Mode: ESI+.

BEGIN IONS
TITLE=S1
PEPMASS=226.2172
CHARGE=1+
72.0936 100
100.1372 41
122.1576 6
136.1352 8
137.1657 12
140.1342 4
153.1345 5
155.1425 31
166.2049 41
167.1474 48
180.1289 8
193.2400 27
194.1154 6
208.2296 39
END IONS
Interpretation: Tentative composition C14H28NO+. Much of the strong signal is not assigned to this ion. RT = 1592 s

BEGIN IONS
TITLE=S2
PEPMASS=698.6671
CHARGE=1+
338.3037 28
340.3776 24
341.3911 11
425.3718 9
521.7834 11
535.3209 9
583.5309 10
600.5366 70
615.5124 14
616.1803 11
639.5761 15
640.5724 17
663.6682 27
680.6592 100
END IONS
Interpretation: Probably Cer 43:0;O4, C43H87NO5, as [M+H]+. RT = 1603 s

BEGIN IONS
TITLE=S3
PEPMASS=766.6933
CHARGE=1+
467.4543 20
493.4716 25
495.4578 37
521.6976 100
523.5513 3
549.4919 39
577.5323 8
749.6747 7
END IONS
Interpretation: Tentative composition C47H92NO6+. RT = 1604 s

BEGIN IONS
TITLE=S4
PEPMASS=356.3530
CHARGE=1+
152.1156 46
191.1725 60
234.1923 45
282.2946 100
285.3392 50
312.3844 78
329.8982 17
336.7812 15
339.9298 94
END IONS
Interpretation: Tentative composition C22H46NO2+. Much of the strong signal is not assigned to this ion. RT = 1606 s

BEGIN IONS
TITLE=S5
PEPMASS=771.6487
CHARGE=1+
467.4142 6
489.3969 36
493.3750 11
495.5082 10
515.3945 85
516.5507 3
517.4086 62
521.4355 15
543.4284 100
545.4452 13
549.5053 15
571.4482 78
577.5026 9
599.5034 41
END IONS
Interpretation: Tentative composition C47H88NaO6+. Another ion of the same compound would help confirm this. Much of the strong signal is not assigned to this ion. RT = 1607 s

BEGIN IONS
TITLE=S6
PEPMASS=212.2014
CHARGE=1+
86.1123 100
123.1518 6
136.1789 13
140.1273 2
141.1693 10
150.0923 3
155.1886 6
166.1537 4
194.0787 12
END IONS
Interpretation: Tentative composition C13H26NO+. Much of the strong signal is not assigned to this ion. RT = 1624 s

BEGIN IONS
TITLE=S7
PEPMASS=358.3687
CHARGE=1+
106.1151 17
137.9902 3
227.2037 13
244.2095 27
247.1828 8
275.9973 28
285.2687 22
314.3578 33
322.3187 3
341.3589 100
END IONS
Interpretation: Tentative composition C22H48NO2+. RT = 1628 s

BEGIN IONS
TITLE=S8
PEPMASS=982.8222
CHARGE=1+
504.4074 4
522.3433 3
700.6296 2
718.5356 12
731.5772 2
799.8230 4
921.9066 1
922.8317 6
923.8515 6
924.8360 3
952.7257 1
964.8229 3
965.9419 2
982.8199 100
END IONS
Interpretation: The ion is C58H113NO8P+. Another ion of the same compound would help confirm this. RT = 1628 s

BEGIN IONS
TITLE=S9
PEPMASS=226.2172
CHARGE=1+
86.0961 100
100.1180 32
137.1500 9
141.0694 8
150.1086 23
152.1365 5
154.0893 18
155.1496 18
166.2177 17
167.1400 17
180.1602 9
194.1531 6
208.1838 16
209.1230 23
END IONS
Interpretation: Tentative composition C14H28NO+. RT = 1629 s

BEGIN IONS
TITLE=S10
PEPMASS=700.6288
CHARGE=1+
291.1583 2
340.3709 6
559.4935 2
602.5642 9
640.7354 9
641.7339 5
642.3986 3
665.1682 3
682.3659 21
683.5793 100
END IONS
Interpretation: Tentative composition C42H86NO4S+. A better scan would help confirm this. Much of the strong signal is not assigned to this ion. RT = 1631 s

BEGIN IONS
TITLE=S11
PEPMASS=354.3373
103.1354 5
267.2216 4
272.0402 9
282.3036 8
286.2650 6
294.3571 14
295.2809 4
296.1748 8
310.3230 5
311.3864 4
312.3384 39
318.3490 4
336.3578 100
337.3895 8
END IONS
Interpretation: Tentative composition C22H44NO2+. Much of the strong signal is not assigned to this ion. RT = 1631 s

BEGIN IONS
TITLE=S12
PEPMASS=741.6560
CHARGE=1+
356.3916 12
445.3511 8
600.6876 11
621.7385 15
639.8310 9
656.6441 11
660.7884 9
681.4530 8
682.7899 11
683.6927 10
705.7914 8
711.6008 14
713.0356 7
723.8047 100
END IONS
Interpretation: Tentative composition C44H89N2O4S+. Another ion of the same compound would help confirm this. RT = 1632 s

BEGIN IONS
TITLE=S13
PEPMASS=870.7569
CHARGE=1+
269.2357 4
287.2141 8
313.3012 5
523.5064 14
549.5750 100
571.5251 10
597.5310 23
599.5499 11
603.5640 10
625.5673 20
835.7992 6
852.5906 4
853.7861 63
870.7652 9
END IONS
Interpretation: Tentative composition C55H100NO6+. Much of the strong signal is not assigned to this ion. RT = 1635 s

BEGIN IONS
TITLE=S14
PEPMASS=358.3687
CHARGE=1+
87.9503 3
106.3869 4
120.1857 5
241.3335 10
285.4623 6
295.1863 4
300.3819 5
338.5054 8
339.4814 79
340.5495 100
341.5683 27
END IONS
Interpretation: Tentative composition C22H48NO2+. A better scan would help confirm this. RT = 1637 s

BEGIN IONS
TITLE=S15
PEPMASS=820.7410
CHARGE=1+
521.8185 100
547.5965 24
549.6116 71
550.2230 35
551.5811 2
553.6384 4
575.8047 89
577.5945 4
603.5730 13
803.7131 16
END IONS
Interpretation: Tentative composition C51H98NO6+. Much of the strong signal is not assigned to this ion. RT = 1637 s

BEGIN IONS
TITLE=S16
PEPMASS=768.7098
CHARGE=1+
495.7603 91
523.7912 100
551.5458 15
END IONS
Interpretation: Tentative composition C47H94NO6+. A better scan would help confirm this. Much of the strong signal is not assigned to this ion. RT = 1638 s

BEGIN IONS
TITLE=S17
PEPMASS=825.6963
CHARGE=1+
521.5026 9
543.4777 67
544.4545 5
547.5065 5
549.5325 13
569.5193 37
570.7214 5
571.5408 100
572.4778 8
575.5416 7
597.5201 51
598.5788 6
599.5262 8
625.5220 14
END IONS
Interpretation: The ion is C51H94NaO6+. A better scan would help confirm this. RT = 1639 s

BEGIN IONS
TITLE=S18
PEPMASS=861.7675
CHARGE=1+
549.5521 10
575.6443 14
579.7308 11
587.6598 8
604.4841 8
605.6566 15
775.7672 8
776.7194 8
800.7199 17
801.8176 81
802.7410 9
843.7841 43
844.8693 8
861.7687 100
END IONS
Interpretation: Tentative composition C53H101N2O6+. Another ion of the same compound would help confirm this. RT = 1640 s

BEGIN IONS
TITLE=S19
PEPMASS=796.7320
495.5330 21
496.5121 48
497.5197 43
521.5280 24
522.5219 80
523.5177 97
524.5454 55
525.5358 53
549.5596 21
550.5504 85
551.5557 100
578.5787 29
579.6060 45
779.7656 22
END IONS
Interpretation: Tentative composition C49H96NO6+. What was isolated is the M+2 isotope of that ion. RT = 1641 s

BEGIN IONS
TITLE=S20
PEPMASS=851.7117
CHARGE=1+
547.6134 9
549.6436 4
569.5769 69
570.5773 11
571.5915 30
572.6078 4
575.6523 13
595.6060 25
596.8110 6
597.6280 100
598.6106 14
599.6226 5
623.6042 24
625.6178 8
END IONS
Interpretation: The ion is C53H96NaO6+. A better scan would help confirm this. RT = 1642 s

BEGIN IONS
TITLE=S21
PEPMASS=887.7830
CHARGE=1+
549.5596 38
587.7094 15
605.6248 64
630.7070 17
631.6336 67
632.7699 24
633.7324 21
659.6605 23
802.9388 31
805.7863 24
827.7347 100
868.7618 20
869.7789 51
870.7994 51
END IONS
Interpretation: Tentative composition C55H103N2O6+. Another ion of the same compound would help confirm this. RT = 1643 s

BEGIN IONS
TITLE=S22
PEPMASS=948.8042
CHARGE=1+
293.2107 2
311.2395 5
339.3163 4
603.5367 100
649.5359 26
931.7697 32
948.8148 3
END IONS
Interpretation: Tentative composition C61H106NO6+. A better scan would help confirm this. (p = 0.72). RT = 1652 s.
Assigned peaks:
  603.5367 C39H71O4+
  948.8148 precursor

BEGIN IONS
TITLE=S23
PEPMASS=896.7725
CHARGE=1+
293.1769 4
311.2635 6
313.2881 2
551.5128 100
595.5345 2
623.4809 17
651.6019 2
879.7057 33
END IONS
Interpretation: The ion is C57H102NO6+. A better scan would help confirm this. RT = 1654 s

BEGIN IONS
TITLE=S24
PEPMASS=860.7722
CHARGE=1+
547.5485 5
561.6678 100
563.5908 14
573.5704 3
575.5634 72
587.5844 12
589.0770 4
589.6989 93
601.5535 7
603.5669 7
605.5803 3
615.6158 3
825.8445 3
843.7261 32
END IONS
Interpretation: Tentative composition C54H102NO6+. RT = 1656 s

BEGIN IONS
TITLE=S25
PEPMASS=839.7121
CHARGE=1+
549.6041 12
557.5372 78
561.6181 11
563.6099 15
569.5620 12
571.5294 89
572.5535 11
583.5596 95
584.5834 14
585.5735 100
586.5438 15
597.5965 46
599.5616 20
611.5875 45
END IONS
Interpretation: Tentative composition C52H96NaO6+. Another ion of the same compound would help confirm this. RT = 1657 s

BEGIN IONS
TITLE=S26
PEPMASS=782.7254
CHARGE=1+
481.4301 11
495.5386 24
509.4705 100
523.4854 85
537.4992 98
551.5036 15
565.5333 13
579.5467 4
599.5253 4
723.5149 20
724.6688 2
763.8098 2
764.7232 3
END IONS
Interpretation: The ion is C48H96NO6+. A better scan would help confirm this. RT = 1658 s

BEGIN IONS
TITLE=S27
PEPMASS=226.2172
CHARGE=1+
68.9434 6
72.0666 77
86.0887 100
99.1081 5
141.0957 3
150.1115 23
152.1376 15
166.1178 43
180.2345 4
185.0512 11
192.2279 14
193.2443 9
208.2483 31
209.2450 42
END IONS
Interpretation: Tentative composition C14H28NO+. A better scan would help confirm this. Much of the strong signal is not assigned to this ion. RT = 1660 s

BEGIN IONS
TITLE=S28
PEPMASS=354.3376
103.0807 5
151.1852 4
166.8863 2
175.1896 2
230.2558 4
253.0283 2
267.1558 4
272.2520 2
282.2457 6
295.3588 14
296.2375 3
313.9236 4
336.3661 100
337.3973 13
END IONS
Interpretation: Tentative composition C22H44NO2+. Much of the strong signal is not assigned to this ion. RT = 1661 s

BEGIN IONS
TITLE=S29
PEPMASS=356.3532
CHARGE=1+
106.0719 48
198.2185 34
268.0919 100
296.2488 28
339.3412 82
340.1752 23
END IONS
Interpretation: The ion is C22H46NO2+. Much of the strong signal is not assigned to this ion. RT = 1662 s

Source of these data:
Source: Homo sapiens
MS platform: LTQ Orbitrap Velos
Study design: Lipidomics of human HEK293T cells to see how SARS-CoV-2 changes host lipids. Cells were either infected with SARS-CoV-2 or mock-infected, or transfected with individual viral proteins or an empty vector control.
Treatment: viral protein ORF3a plasmid
Strain: HEK293T
Time: 48 h
Material: cells
Project: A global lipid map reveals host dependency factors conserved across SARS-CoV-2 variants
